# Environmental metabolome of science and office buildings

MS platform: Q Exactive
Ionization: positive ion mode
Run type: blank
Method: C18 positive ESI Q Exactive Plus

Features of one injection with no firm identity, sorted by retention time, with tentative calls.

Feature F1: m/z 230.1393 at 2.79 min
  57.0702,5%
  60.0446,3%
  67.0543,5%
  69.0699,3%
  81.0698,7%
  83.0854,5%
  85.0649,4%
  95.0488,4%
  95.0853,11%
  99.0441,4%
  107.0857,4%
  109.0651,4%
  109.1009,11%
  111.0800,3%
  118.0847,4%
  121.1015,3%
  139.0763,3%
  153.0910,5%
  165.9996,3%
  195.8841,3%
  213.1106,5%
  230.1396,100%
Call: Tentative composition C11H20NO4+. A better scan would help confirm this.
Fragment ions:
- 230.1396 C11H20NO4+ precursor
- 153.0910 C9H13O2+ (C2H7NO2 lost)
- 121.1015 C9H13+ (C2H7NO4 lost)
- 111.0800 C7H11O+ (C4H9NO3 lost)
- 109.1009 C8H13+ (C3H7NO4 lost)
- 109.0651 C7H9O+ (C4H11NO3 lost)
- 107.0857 C8H11+ (C3H9NO4 lost)
- 99.0441 C5H7O2+ (C6H13NO2 lost)
- 95.0853 C7H11+ (C4H9NO4 lost)
- 95.0488 C6H7O+ (C5H13NO3 lost)
- 85.0649 C5H9O+ (C6H11NO3 lost)
- 83.0854 C6H11+ (C5H9NO4 lost)
- 81.0698 C6H9+ (C5H11NO4 lost)
- 69.0699 C5H9+ (C6H11NO4 lost)
- 67.0543 C5H7+ (C6H13NO4 lost)
- 57.0702 C4H9+ (C7H11NO4 lost)

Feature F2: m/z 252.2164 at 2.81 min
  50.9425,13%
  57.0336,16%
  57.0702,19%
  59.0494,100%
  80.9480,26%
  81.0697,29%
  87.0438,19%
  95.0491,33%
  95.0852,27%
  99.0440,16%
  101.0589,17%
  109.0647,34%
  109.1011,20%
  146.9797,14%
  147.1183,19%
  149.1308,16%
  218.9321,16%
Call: No confident match or formula.

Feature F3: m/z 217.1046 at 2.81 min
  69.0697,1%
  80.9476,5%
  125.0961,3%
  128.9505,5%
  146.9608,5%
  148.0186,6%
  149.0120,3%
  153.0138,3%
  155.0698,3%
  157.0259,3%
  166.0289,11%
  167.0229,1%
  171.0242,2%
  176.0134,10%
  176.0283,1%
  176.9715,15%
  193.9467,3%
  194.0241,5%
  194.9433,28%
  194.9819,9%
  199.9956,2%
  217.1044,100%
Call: Tentative composition C8H18NaO5+. A better scan would help confirm this.

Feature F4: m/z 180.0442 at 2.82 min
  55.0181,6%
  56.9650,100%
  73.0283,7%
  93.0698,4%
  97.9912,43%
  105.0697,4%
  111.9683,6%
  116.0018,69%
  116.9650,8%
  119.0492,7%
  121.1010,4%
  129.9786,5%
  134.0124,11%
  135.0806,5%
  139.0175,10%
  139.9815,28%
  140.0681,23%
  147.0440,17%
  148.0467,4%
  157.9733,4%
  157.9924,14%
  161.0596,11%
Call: Low-mass fragments fit 73.0283 C3H5O2+, 55.0181 C3H3O+.

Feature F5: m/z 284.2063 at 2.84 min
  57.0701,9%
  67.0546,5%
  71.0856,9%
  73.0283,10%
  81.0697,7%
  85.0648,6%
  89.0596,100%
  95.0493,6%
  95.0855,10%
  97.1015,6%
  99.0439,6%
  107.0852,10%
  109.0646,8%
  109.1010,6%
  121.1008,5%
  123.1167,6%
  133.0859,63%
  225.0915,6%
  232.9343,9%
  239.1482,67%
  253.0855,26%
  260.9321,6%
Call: Likely formula C12H26O6 ([M+NH4]+, ion C12H30NO6+).
Fragment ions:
- 239.1482 C10H23O6+ (C2H7N lost)
- 133.0859 C6H13O3+ (C6H17NO3 lost)
- 123.1167 C9H15+ (C3H15NO6 lost)
- 121.1008 C9H13+ (C3H17NO6 lost)
- 109.1010 C8H13+ (C4H17NO6 lost)
- 109.0646 C7H9O+ (C5H21NO5 lost)
- 107.0852 C8H11+ (C4H19NO6 lost)
- 99.0439 C5H7O2+ (C7H23NO4 lost)
- 97.1015 C7H13+ (C5H17NO6 lost)
- 95.0855 C7H11+ (C5H19NO6 lost)
- 95.0493 C6H7O+ (C6H23NO5 lost)
- 89.0596 C4H9O2+ (C8H21NO4 lost)
- 85.0648 C5H9O+ (C7H21NO5 lost)
- 81.0697 C6H9+
- 73.0283 C3H5O2+
- 71.0856 C5H11+
- 67.0546 C5H7+
- 57.0701 C4H9+

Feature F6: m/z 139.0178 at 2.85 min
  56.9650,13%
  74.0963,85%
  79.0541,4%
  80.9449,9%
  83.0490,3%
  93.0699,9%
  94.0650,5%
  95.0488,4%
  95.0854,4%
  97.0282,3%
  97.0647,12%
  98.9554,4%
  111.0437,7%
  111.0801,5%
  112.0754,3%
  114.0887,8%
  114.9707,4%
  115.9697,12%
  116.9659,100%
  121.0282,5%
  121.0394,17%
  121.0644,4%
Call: No confident match or formula.

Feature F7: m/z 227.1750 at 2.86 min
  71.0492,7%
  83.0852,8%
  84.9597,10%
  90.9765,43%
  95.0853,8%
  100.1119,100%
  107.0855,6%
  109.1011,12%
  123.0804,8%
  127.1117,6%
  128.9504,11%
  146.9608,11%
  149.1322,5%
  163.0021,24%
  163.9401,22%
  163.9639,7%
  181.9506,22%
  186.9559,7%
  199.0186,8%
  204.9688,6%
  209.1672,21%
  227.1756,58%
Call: Tentative composition C12H23N2O2+.

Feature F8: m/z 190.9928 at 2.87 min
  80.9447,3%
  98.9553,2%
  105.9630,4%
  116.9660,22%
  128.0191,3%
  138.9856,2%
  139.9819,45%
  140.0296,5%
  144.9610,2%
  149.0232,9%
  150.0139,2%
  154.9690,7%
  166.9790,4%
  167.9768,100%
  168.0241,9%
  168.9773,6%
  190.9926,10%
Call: Reads as inorganic or metal-containing ion.
